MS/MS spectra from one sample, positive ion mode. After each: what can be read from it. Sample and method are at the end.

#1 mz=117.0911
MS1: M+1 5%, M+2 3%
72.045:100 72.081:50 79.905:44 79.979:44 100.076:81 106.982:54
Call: Best ion formula, uncertain: C6H13O2+. Possibly formed in the source. Much of the strong signal is not assigned to this ion. It comes off at 486 s. CE 35.

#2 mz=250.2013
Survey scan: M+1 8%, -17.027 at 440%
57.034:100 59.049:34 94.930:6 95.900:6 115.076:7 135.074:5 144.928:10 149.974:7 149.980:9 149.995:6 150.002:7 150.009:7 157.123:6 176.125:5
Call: C12H28NO4+; most likely C12H24O4 as [M+NH4]+. No structure assigned. A better scan would help confirm this. Estimated probability 0.76. It comes off at 485 s. CE 35.
Annotated peaks: 57.034 C3H5O+ | 59.049 C3H7O+ | 115.076 C6H11O2+ | 157.123 C9H17O2+
Chance of each structure for C12H24O4 [M+NH4]+: C=CCOCC(C)OCC(C)OCC(C)O, p=0.31 | 2-[2-(2-prop-2-enoxypropoxy)propoxy]propan-1-ol, C=CCOC(C)COC(C)COC(C)CO, p=0.07 | other, p=0.62

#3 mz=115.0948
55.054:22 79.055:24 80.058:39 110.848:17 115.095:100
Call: Composition C6H12NO+; not identified further. What was isolated is the M+1 isotope of that ion. The spectrum may be mixed. It comes off at 487 s. CE 35.

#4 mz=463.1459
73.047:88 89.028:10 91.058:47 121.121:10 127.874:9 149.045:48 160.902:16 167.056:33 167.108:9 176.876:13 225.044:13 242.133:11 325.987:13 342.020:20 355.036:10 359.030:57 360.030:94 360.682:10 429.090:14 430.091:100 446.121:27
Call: Likely siloxane background ion. Estimated probability 0.95. It comes off at 488 s. CE 35.

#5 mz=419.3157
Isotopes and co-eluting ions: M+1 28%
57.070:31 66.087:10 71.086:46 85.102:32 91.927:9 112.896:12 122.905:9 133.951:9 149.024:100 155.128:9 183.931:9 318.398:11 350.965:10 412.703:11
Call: C26H43O4+; most likely C26H42O4 as [M+H]+. No structure assigned. Likely class: Benzene and substituted derivatives. A better scan would help confirm this. Estimated probability 0.93. It comes off at 486 s. CE 35.
Annotated peaks: 57.070 C4H9+ | 71.086 C5H11+ | 85.102 C6H13+ | 149.024 C8H5O3+
Chance of each structure for C26H42O4 [M+H]+: Diisononyl phthalate, CC(C)CCCCCCOC(=O)c1ccccc1C(=O)OCCCCCCC(C)C, p=0.30 | Dinonyl phthalate, CCCCCCCCCOC(=O)c1ccccc1C(=O)OCCCCCCCCC, p=0.06 | Bis(3,5,5-trimethylhexyl) phthalate, CC(CCOC(=O)c1ccccc1C(=O)OCCC(C)CC(C)(C)C)CC(C)(C)C, p=0.06 | bis(2,4-dimethylheptyl) benzene-1,2-dicarboxylate, CCCC(C)CC(C)COC(=O)c1ccccc1C(=O)OCC(C)CC(C)CCC, p=0.06 | Maxacalcitol, C=C1C(=CC=C2CCCC3(C)C2CCC3C(C)OCCC(C)(C)O)CC(O)CC1O, p=0.05 | other, p=0.47

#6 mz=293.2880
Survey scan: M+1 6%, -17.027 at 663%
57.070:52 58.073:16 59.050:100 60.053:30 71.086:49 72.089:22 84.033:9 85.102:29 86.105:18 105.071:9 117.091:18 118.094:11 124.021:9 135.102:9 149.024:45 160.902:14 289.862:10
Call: C16H38NO3+; most likely C16H34O3 as [M+NH4]+. No structure assigned. What was isolated is the M+1 isotope of that ion. Estimated probability 0.89. It comes off at 488 s. CE 35.

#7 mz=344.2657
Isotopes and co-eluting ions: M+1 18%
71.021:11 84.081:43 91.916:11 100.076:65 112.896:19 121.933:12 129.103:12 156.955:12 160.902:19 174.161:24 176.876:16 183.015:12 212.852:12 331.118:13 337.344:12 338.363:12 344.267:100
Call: Formula: undetermined. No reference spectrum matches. It comes off at 487 s. CE 35.

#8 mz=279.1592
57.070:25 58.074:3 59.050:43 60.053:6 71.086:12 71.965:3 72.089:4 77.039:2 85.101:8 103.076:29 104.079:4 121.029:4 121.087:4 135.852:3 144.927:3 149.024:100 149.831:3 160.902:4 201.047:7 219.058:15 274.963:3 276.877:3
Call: C16H23O4+; most likely C16H22O4 as [M+H]+. No structure assigned. Likely class: Benzene and substituted derivatives. Estimated probability 0.80. The spectrum may be mixed. It comes off at 488 s. CE 35.
Annotated peaks: 57.070 C4H9+ | 59.050 C3H7O+ | 71.086 C5H11+ | 85.101 C6H13+ | 103.076 C5H11O2+ | 121.029 C7H5O2+ | 149.024 C8H5O3+
Chance of each structure for C16H22O4 [M+H]+: Dibutyl phthalate, CCCCOC(=O)c1ccccc1C(=O)OCCCC, p=0.34 | Octyl hydrogen phthalate, CCCCCCCCOC(=O)c1ccccc1C(=O)O, p=0.11 | Diisobutyl phthalate, CC(C)COC(=O)c1ccccc1C(=O)OCC(C)C, p=0.06 | other, p=0.49

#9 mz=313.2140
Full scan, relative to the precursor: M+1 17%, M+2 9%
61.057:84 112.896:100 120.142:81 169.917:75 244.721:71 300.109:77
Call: Composition C16H34KO3+; not identified further. This ion alone may not settle the call. Much of the strong signal is not assigned to this ion. It comes off at 488 s. CE 35.

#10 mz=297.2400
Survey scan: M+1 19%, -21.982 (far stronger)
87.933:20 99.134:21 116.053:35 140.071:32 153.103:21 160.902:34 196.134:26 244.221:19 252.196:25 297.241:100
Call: Composition C16H34NaO3+; not identified further. This ion alone may not settle the call. Much of the strong signal is not assigned to this ion. It comes off at 489 s. CE 35.

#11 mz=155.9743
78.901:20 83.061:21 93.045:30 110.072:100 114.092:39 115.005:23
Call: Formula: undetermined. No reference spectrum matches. It comes off at 485 s. CE 35.

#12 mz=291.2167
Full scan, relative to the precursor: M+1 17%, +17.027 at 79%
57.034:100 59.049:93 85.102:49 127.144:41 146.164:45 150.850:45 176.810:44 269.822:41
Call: Best ion formula, uncertain: C15H31O5+. Estimated probability 0.52. It comes off at 488 s. CE 35.
Annotated peaks: 57.034 C3H5O+ | 59.049 C3H7O+ | 85.102 C6H13+

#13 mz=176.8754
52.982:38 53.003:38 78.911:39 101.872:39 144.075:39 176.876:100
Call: Likely inorganic or metal-containing ion. Estimated probability 0.65. It comes off at 488 s. CE 35.

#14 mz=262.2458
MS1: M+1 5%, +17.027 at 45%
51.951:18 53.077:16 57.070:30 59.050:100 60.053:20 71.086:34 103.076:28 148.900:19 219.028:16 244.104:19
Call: C15H33O3+; most likely C15H32O3 as [M+H]+. No structure assigned. Likely class: Organooxygen compounds. What was isolated is the M+1 isotope of that ion. Estimated probability 0.90. It comes off at 486 s. CE 35.

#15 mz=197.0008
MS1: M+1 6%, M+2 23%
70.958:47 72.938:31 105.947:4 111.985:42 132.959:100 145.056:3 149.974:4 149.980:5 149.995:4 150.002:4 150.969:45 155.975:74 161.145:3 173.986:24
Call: Likely inorganic or metal-containing ion. Estimated probability 0.80. It comes off at 489 s. CE 35.

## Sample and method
Sample origin: Vibrio cholerae
Acquired on: Thermo Fusion Orbitrap
Run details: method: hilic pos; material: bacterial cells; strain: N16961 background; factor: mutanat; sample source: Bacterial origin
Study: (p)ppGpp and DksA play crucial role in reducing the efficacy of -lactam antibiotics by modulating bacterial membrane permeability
